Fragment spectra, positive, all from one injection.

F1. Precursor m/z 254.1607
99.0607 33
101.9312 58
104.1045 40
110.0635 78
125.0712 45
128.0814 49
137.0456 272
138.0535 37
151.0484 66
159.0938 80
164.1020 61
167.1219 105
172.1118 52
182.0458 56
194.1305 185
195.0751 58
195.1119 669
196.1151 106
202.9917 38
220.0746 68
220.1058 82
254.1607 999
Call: Tentative composition C11H20N5O2+. A better scan would help confirm this. Observed at 31 s.
Fragment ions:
254.1607 precursor
137.0456 C5H5N4O+
128.0814 C5H10N3O+
125.0712 C6H9N2O+
Possible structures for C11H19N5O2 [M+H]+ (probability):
Verpacamide A, NC(N)=NCCCC1NC(=O)C2CCCN2C1=O 0.25
other 0.75

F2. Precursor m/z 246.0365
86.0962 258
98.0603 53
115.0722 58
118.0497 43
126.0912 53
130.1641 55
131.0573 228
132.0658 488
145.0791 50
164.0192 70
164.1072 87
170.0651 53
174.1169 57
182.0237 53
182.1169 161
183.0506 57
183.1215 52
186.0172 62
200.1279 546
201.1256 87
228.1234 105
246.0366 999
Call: Tentative composition C10H9NNaO5+. This ion alone may not settle the call. Observed at 34 s.

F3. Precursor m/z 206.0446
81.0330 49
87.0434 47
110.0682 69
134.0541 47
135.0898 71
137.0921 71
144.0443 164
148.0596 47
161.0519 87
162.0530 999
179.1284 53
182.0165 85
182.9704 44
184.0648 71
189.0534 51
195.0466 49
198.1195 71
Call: Tentative composition C10H8NO4+. Observed at 34 s.

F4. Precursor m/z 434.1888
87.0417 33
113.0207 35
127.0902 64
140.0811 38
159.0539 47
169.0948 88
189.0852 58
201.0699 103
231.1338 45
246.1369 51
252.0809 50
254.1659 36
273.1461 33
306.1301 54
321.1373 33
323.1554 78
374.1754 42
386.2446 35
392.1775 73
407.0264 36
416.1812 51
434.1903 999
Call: Precursor loses C2H2O to 392.1775. Small ions: 140.0811 C6H10N3O+. Formula: undetermined. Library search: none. Observed at 35 s.

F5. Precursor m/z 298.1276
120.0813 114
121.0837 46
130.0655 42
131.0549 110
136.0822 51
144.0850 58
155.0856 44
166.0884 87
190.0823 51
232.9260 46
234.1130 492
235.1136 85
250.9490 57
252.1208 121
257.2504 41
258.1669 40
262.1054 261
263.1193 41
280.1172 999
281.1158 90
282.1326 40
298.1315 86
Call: The ion is C14H20NO6+. A better scan would help confirm this. Observed at 43 s.
Fragment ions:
298.1315 precursor
280.1172 C14H18NO5+ (loss of H2O)
234.1130 C13H16NO3+ (loss of CH2O2 + H2O)
155.0856 C12H11+
130.0655 C9H8N+
120.0813 C8H10N+

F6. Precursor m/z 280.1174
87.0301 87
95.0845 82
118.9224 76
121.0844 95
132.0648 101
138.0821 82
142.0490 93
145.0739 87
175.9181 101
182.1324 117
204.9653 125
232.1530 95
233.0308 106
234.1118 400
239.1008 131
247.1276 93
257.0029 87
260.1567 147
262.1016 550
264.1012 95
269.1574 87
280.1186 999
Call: Tentative composition C14H18NO5+. Observed at 46 s.

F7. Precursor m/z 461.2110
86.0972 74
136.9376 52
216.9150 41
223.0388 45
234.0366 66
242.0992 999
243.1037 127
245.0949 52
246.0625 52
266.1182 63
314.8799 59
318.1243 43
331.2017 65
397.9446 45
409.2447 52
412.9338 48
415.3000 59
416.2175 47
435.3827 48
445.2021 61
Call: Tentative composition C18H34N2NaO10+. A better scan would help confirm this. Observed at 50 s.
Fragment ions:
242.0992 C9H17NNaO5+
86.0972 C5H12N+

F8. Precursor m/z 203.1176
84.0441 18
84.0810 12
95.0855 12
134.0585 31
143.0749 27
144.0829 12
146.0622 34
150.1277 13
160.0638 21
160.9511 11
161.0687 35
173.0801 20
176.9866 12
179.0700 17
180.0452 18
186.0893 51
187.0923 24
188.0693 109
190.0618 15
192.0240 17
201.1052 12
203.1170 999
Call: Tentative composition C12H15N2O+. Observed at 80 s.

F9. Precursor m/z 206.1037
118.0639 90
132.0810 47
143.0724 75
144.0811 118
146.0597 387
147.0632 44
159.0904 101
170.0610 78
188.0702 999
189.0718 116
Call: Small ions: 144.0811 C10H10N+. Formula: undetermined. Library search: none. Observed at 87 s.

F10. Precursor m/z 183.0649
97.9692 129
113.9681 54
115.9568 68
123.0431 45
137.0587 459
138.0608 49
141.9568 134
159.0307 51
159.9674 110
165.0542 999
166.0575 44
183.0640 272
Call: Tentative composition C9H11O4+. A better scan would help confirm this. Observed at 99 s.
Fragment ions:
183.0640 precursor
165.0542 C9H9O3+ (loss of H2O)
Possible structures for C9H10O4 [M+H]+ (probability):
3,5-Dihydroxyphenylpropionoic acid, O=C(O)CCc1cc(O)cc(O)c1 0.32
Dihydrocaffeic acid, O=C(O)CCc1ccc(O)c(O)c1 0.10
other 0.58

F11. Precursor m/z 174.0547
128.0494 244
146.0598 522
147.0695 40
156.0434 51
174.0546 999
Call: C10H8NO2+; most likely C10H7NO2 as [M+H]+. No structure assigned. A better scan would help confirm this. Observed at 102 s.
Fragment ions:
174.0546 precursor
146.0598 C9H8NO+ (loss of CO)
128.0494 C9H6N+ (loss of CH2O2)
Possible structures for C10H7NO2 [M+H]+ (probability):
Quinoline-3-carboxylic acid, O=C(O)c1cnc2ccccc2c1 0.13
2-quinolinecarboxylic acid, O=C(O)c1ccc2ccccc2n1 0.04
other 0.83

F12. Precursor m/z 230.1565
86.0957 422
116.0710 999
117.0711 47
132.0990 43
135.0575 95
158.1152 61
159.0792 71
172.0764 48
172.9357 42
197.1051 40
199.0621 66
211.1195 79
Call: Tentative composition C11H21N2O3+. The selected precursor is its M+1 isotope peak. Observed at 108 s.

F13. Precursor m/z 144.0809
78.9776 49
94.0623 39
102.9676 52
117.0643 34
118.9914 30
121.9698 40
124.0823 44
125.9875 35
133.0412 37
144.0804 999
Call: Tentative composition C10H10N+. A better scan would help confirm this. Observed at 109 s.

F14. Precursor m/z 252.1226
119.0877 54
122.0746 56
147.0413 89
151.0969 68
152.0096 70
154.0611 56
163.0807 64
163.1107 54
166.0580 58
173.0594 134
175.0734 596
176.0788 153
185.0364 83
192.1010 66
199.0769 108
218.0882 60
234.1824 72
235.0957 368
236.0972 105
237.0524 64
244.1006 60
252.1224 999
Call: Tentative composition C13H18NO4+. Observed at 118 s.

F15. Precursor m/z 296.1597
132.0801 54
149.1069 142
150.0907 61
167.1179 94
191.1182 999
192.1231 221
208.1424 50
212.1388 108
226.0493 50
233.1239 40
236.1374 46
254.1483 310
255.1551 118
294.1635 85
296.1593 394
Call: Tentative composition C14H22N3O4+. Observed at 122 s.
Fragment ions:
296.1593 precursor
212.1388 C10H18N3O2+ (loss of C4H4O2)
191.1182 C11H15N2O+
167.1179 C9H15N2O+
150.0907 C9H12NO+
149.1069 C9H13N2+
132.0801 C9H10N+
Possible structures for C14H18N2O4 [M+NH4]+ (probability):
2-(2-acetamidopropanoylamino)-3-phenylpropanoic acid, CC(=O)NC(C)C(=O)NC(Cc1ccccc1)C(=O)O 0.15
other 0.85

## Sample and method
Sample origin: Homo sapiens
Instrument: maXis impact HD
Method: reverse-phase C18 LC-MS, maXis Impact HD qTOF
Extract: 90% ethanol-water
Material: stool (fecal swab)
Study: American Gut Phase 1 - Metabolomics
